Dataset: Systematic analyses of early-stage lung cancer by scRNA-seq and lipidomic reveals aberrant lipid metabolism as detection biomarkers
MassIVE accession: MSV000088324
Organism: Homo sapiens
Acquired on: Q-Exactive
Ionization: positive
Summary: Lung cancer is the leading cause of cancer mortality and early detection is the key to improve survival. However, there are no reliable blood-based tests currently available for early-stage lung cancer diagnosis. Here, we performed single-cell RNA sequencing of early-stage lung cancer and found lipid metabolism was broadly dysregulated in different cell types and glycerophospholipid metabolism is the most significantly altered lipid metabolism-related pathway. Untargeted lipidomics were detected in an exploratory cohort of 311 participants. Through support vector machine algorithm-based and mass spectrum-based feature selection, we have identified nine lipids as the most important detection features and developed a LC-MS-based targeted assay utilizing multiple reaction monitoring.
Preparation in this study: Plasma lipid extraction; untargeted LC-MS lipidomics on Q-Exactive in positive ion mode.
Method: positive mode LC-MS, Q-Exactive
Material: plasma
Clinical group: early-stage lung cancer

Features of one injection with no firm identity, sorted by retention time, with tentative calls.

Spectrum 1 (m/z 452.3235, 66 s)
VERY STRONG (over 50%) at m/z 89.0605 [C4H9O2+] 91.9334 155.0707 [C8H11O3+] 317.1975.
STRONG (20 to 50%) at m/z 145.1225 [C8H17O2+] 163.1331 [C8H19O3+] 217.1077 [C10H17O5+].
MEDIUM (5 to 20%) at m/z 57.0708 [C4H9+] 90.9773 111.0450 [C6H7O2+] 125.0110 157.0862 [C8H13O3+] 161.8913 185.9072 255.1589 273.1700 407.3416 435.2922.
ID: Likely Bis[2-(2-butoxyethoxy)ethyl] hexandioate, CCCCOCCOCCOC(=O)CCCCC(=O)OCCOCCOCCCC or a close isomer (C22H42O8, [M+NH4]+).
Ranked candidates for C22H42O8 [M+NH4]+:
  Bis[2-(2-butoxyethoxy)ethyl] hexandioate, CCCCOCCOCCOC(=O)CCCCC(=O)OCCOCCOCCCC, p=33%
  bis[2-[2-(2-methylpropoxy)ethoxy]ethyl] hexanedioate, CC(C)COCCOCCOC(=O)CCCCC(=O)OCCOCCOCC(C)C, p=4%
  bis[2-(2-butoxyethoxy)ethyl] 2-propylpropanedioate, CCCCOCCOCCOC(=O)C(CCC)C(=O)OCCOCCOCCCC, p=4%
  other, p=59%

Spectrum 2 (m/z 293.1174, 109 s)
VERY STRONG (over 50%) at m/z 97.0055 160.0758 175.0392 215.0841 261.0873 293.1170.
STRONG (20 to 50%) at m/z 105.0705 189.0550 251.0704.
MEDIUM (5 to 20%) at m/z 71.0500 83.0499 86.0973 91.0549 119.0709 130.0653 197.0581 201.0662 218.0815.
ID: Losses from the precursor: C3H6 to 251.0704. Fragments with one fitting formula: 119.0709 C5H11O3+, 105.0705 C8H9+, 91.0549 C7H7+, 86.0973 C5H12N+. Commonly read as 91.0549 (benzyl or tropylium), 86.0973 (leucine or isoleucine immonium), though other structures fit. Formula: undetermined. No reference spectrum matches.

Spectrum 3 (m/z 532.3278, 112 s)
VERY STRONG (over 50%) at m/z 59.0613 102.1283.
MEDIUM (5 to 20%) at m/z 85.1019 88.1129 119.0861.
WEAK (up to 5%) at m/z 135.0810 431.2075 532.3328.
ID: Fragments with one fitting formula: 119.0861 C9H11+, 102.1283 C6H16N+, 88.1129 C5H14N+, 85.1019 C6H13+, 59.0613 C2H7N2+. Formula: undetermined. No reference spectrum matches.

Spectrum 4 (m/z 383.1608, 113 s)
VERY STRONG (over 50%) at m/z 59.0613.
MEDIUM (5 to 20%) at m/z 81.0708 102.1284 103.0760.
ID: Ranked ion formulas (unconfirmed): C21H23N2O5+, score 0.69. The first would be C21H22N2O5 as [M+H]+. Assuming C21H23N2O5+: peaks explained: 103.0760 C5H11O2+, 81.0708 C6H9+, 59.0613 C2H7N2+. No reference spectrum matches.

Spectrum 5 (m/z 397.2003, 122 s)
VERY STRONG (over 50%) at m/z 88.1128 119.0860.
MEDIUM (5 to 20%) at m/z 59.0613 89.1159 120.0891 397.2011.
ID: The ion is C24H29O5+. A better scan would help confirm this. Some main peaks are unassigned, so the spectrum may be mixed.

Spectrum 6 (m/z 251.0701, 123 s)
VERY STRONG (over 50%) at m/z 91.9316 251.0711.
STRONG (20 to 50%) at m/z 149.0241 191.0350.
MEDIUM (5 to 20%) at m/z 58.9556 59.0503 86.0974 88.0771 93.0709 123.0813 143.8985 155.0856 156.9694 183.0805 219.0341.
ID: Fragments with one fitting formula: 93.0709 C7H9+, 88.0771 C4H10NO+, 86.0974 C5H12N+, 59.0503 C3H7O+. Commonly read as 86.0974 (leucine or isoleucine immonium), though other structures fit. Formula: undetermined. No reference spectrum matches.

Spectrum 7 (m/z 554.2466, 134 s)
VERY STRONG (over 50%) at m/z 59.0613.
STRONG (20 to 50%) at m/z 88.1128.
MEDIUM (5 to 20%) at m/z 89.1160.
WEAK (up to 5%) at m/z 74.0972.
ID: Fragments with one fitting formula: 88.1128 C5H14N+, 59.0613 C2H7N2+. Formula: undetermined. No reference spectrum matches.

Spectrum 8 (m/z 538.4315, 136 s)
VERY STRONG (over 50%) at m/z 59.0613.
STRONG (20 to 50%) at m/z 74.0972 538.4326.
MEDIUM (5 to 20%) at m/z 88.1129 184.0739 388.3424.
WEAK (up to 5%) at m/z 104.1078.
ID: Tentative composition C28H60NO8+. Some main peaks are unassigned, so the spectrum may be mixed.
